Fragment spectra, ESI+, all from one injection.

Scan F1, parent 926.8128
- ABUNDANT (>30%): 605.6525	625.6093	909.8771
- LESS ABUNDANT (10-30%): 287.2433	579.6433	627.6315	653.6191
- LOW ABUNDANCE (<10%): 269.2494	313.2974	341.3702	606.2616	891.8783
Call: The ion is C59H108NO6+. A better scan would help confirm this. Retention time: 71.3 min.

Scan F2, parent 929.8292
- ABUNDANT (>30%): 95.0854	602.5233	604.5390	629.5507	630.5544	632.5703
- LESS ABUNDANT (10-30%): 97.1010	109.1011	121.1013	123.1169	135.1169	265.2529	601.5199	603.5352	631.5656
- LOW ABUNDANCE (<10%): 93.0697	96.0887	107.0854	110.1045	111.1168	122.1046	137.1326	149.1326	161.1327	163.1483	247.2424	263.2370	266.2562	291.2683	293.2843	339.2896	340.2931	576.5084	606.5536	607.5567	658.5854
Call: Tentative composition C59H110NO6+. The selected precursor is its M+1 isotope peak. Retention time: 71.4 min.

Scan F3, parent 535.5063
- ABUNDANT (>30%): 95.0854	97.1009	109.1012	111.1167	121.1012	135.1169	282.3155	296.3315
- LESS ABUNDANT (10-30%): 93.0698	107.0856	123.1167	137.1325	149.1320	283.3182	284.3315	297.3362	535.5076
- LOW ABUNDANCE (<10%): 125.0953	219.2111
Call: By mass alone: 149.1320 C11H17+, 137.1325 C10H17+, 135.1169 C10H15+, 123.1167 C9H15+, 121.1012 C9H13+, 111.1167 C8H15+, 109.1012 C8H13+, 107.0856 C8H11+, 97.1009 C7H13+, 95.0854 C7H11+, 93.0698 C7H9+. Formula: undetermined. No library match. Retention time: 71.1 min.

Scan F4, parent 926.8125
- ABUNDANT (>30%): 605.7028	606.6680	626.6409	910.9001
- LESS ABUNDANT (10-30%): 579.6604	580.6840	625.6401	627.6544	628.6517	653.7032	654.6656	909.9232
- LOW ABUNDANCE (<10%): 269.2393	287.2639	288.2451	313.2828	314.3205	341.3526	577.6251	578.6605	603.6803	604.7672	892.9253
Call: Tentative composition C59H108NO6+. Retention time: 71.2 min.

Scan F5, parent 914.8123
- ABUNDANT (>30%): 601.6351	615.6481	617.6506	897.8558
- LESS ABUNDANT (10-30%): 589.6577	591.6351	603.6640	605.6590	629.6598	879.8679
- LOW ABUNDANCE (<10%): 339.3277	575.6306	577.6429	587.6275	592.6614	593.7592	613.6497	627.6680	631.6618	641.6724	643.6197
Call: Tentative composition C58H108NO6+. Retention time: 71.1 min.

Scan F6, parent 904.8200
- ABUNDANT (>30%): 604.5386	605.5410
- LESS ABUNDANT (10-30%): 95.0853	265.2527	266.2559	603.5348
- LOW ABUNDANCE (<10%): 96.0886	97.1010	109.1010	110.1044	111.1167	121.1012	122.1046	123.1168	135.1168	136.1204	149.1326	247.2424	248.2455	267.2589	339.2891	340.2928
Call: Tentative composition C57H108NO6+. The selected precursor is its M+2 isotope peak. Retention time: 71.3 min.

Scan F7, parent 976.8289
- ABUNDANT (>30%): 631.7092 [C45H91+]	959.9404
- LESS ABUNDANT (10-30%): 649.6313 [C46H81O+]	655.7108 [C47H91+]	677.6402
- LOW ABUNDANCE (<10%): 293.2506	311.2831	341.3611	367.3885	627.6602	629.7021	653.6746	675.6447 [C48H83O+]	941.9261
Call: The ion is C63H110NO6+. A better scan would help confirm this. Retention time: 71.0 min.

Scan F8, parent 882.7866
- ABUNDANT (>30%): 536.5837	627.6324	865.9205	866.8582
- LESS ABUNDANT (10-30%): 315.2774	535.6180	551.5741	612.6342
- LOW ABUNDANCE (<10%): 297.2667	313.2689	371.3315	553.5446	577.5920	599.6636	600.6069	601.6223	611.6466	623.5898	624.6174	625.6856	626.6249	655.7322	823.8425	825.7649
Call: Tentative composition C57H104NO5+. Retention time: 71.0 min.

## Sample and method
Sample origin: Homo sapiens
MS platform: LTQ Orbitrap Velos
Material: Calu-3 2B4 cells
Method: lipidomics, positive mode
Treatment: MERS-CoV delta35 mutant infection
Time: 18 hours
Dataset: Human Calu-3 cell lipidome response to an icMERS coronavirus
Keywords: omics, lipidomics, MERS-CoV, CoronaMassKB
